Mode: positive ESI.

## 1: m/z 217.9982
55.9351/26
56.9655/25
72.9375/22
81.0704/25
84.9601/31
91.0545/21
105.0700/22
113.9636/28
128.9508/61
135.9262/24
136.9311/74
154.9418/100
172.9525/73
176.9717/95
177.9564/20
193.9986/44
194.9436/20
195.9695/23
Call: Reads as iron adduct ion (FeC5H10N2O4+). Retention 6.1 min.

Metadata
Species: Mus musculus
MS platform: Q Exactive
This injection: treatment: vehicle; extract: methanol-water (1:1); latitude and longitude as deposited: 35.19 N, 97.44 W; material: heart slices; method: C8 column, positive mode, Q Exactive
Data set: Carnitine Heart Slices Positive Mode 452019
